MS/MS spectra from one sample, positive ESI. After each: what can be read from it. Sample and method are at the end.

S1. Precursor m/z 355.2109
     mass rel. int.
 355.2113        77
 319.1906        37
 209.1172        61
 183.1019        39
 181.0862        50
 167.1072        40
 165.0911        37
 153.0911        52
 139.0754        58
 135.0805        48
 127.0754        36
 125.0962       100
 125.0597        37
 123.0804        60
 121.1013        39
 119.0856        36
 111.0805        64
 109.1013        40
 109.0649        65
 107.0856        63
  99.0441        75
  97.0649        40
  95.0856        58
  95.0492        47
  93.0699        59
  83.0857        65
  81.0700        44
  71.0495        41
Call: Ion formula probably C19H31O6+. This scan alone may not settle the call. (p = 0.80). Retention time: 2.7 min.

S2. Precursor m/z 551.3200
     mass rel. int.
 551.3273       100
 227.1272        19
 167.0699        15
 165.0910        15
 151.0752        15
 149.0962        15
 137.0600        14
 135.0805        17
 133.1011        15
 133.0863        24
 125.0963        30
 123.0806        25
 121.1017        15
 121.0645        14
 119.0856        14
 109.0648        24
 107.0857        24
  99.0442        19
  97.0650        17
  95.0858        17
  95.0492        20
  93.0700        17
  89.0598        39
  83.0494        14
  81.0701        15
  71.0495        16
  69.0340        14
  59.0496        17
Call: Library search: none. Ranked ion formulas (unconfirmed): C30H47O9+ 0.22. By mass alone: 133.0863 C6H13O3+, 107.0857 C8H11+, 95.0858 C7H11+, 93.0700 C7H9+, 89.0598 C4H9O2+, 81.0701 C6H9+, 71.0495 C4H7O+, 59.0496 C3H7O+. Retention time: 2.7 min.

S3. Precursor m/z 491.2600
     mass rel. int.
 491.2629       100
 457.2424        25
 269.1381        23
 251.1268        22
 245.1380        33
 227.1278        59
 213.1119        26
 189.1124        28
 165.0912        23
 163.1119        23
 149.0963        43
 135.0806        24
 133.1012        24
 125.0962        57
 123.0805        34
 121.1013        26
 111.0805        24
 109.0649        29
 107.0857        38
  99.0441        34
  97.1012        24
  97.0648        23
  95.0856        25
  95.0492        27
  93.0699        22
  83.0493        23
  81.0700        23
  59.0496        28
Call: Assigned ions: 245.1380 C12H21O5+, 227.1278 C12H19O4+, 149.0963 C10H13O+, 109.0649 C7H9O+, 107.0857 C8H11+, 99.0441 C5H7O2+. Ion C25H40NaO8+, likely [M+Na]+ of C25H40O8; structure open. (p = 0.76). Retention time: 2.8 min.

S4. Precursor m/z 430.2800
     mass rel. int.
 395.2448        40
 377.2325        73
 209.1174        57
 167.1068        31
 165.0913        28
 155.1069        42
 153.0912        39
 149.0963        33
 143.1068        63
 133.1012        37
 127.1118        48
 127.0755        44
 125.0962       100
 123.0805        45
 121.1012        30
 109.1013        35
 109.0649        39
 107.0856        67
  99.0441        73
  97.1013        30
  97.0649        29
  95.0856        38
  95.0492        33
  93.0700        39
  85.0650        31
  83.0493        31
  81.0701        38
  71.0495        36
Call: Assigned ions: 377.2325 C22H33O5+, 99.0441 C5H7O2+. Ion C22H40NO7+, likely [M+NH4]+ of C22H36O7; structure open. (p = 0.86). Retention time: 2.8 min.

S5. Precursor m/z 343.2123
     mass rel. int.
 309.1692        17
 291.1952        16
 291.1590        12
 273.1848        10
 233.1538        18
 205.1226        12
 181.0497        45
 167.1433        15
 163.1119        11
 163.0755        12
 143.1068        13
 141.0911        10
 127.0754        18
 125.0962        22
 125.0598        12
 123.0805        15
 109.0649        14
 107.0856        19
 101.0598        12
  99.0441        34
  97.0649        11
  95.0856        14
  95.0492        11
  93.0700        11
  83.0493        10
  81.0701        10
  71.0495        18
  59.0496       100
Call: Main product ions: 181.0497 C9H9O4+, 59.0496 C3H7O+. Ion C18H31O6+, likely [M+H]+ of C18H30O6; structure open. (p = 0.79). Retention time: 2.6 min.

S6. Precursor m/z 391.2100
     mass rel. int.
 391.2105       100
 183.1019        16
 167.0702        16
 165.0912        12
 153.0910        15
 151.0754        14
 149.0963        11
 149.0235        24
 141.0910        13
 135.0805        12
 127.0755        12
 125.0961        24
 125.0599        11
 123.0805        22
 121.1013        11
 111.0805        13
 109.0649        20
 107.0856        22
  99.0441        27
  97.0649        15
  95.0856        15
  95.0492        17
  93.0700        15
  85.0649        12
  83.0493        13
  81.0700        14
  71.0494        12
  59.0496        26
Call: Ion formula probably C20H32NaO6+. This scan alone may not settle the call. (p = 0.56). Retention time: 2.5 min.

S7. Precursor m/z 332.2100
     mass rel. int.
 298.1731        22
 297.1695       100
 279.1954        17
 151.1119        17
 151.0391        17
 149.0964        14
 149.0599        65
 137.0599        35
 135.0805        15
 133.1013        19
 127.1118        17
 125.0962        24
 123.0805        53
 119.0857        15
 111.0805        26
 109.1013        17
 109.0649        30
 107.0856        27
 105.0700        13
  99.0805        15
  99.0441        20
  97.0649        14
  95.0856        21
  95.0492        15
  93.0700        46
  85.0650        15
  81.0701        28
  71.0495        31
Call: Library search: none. Formula: undetermined. By mass alone: 133.1013 C10H13+, 119.0857 C9H11+, 109.1013 C8H13+, 107.0856 C8H11+, 95.0856 C7H11+, 93.0700 C7H9+, 81.0701 C6H9+, 71.0495 C4H7O+. Retention time: 2.7 min.

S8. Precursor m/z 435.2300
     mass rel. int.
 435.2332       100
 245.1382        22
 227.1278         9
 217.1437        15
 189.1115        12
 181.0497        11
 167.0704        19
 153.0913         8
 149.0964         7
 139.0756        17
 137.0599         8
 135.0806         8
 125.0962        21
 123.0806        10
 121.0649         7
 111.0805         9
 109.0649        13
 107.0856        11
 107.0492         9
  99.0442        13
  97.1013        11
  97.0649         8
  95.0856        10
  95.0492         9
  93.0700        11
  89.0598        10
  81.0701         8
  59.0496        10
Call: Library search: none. Ranked ion formulas (unconfirmed): C24H36O5P+ 0.16. By mass alone: 107.0856 C8H11+, 97.1013 C7H13+, 95.0856 C7H11+, 93.0700 C7H9+, 89.0598 C4H9O2+, 81.0701 C6H9+, 59.0496 C3H7O+. Retention time: 2.5 min.

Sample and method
Source: Homo sapiens
Acquired on: Q Exactive
Material: oral cavity swab
Extract: ethanol-water (9:1)
Time: day 1
Method: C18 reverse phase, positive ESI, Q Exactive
